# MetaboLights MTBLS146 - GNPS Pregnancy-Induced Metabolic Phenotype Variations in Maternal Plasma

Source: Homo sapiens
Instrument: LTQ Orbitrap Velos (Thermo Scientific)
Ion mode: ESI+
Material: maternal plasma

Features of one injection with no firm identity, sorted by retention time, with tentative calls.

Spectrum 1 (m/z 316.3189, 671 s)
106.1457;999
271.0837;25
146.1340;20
Tentative composition C19H42NO2+. A better scan would help confirm this. Some main peaks are unassigned, so the spectrum may be mixed.

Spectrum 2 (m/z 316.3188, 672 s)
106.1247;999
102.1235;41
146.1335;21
Tentative composition C19H42NO2+. A better scan would help confirm this. Some main peaks are unassigned, so the spectrum may be mixed.

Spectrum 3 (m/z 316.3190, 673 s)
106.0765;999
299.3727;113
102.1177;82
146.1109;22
Tentative composition C19H42NO2+. A better scan would help confirm this.

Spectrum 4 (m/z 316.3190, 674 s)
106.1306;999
Tentative composition C19H42NO2+. A better scan would help confirm this. Some main peaks are unassigned, so the spectrum may be mixed.

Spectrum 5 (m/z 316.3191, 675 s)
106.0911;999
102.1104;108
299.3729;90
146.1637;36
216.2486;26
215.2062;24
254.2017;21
Tentative composition C19H42NO2+. A better scan would help confirm this. Some main peaks are unassigned, so the spectrum may be mixed.

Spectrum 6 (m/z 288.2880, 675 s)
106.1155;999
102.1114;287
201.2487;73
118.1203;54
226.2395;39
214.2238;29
Tentative composition C17H38NO2+. A better scan would help confirm this. Some main peaks are unassigned, so the spectrum may be mixed.

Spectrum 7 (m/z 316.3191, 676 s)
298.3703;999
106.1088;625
Tentative composition C19H42NO2+. A better scan would help confirm this. Some main peaks are unassigned, so the spectrum may be mixed.

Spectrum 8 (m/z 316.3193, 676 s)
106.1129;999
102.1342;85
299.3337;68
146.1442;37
Tentative composition C19H42NO2+. A better scan would help confirm this. Some main peaks are unassigned, so the spectrum may be mixed.

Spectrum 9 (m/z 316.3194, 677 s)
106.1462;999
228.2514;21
Tentative composition C19H42NO2+. A better scan would help confirm this. Some main peaks are unassigned, so the spectrum may be mixed.

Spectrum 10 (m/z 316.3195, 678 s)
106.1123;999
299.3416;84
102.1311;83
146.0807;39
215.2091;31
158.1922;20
Tentative composition C19H42NO2+. A better scan would help confirm this. Some main peaks are unassigned, so the spectrum may be mixed.

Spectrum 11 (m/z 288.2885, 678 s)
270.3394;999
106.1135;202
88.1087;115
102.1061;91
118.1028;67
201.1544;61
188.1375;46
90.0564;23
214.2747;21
Tentative composition C17H38NO2+. A better scan would help confirm this. Some main peaks are unassigned, so the spectrum may be mixed.

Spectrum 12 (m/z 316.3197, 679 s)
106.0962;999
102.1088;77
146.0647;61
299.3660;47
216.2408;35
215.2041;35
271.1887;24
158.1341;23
Tentative composition C19H42NO2+. A better scan would help confirm this. Some main peaks are unassigned, so the spectrum may be mixed.

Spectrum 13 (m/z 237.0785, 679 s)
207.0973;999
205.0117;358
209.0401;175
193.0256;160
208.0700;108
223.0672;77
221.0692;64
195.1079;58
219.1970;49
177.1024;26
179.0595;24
Reads as siloxane background ion. A better scan would help confirm this. Confidence 0.93.

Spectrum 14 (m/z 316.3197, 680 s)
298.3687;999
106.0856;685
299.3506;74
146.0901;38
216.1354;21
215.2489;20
Tentative composition C19H42NO2+. A better scan would help confirm this. Some main peaks are unassigned, so the spectrum may be mixed.

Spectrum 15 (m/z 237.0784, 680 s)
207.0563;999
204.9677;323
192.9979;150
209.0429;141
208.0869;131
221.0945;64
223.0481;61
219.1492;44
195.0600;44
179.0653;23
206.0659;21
Reads as siloxane background ion. A better scan would help confirm this. Confidence 0.93.

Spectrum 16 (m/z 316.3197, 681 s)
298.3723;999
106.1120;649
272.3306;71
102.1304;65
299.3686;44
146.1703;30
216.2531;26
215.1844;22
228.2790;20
Tentative composition C19H42NO2+. A better scan would help confirm this. Some main peaks are unassigned, so the spectrum may be mixed.

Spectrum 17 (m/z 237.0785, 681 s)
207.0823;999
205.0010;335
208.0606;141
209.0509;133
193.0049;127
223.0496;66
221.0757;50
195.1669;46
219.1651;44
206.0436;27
Reads as siloxane background ion. A better scan would help confirm this. Confidence 0.93.

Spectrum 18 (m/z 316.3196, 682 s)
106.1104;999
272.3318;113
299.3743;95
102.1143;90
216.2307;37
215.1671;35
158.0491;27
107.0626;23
Tentative composition C19H42NO2+. A better scan would help confirm this. Some main peaks are unassigned, so the spectrum may be mixed.

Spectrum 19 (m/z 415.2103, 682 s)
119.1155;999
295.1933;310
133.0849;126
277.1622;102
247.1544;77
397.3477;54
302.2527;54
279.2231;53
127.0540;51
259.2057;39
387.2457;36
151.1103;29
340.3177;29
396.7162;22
Tentative composition C22H32NaO6+. A better scan would help confirm this. Some main peaks are unassigned, so the spectrum may be mixed.

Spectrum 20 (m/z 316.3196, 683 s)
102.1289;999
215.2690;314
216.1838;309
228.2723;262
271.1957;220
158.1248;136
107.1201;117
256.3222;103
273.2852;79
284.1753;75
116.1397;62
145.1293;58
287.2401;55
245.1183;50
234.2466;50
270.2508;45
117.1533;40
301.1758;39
Tentative composition C19H42NO2+. A better scan would help confirm this. Some main peaks are unassigned, so the spectrum may be mixed.

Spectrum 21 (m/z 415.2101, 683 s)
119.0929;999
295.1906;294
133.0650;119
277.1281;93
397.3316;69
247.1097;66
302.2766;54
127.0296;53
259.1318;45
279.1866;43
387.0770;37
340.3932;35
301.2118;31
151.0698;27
Tentative composition C24H31O6+. A better scan would help confirm this.

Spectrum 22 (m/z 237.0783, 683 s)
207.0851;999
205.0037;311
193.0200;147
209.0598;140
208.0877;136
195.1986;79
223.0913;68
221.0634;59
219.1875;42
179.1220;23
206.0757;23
Reads as siloxane background ion. A better scan would help confirm this. Confidence 0.93.

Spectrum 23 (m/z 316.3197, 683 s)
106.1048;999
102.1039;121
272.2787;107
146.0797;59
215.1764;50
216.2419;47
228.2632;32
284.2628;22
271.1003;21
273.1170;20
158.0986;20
Tentative composition C19H42NO2+. A better scan would help confirm this. Some main peaks are unassigned, so the spectrum may be mixed.

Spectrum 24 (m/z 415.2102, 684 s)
119.0853;999 C9H11+
295.1644;303
133.0639;141 C9H9O+
277.1724;92
127.0299;69
247.1190;67 C11H19O6+ (loss of C13H12)
397.3046;66
302.1969;65
279.1735;56 C20H23O+ (loss of C4H8O5)
301.1845;39
387.1652;38
151.0601;34
259.1088;34
340.3746;30
145.0050;22
303.1634;21
Tentative composition C24H31O6+. A better scan would help confirm this. Confidence 0.78.

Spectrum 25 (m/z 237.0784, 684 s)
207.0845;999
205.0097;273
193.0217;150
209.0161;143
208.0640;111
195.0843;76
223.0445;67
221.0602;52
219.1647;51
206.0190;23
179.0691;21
Reads as siloxane background ion. A better scan would help confirm this. Confidence 0.93.
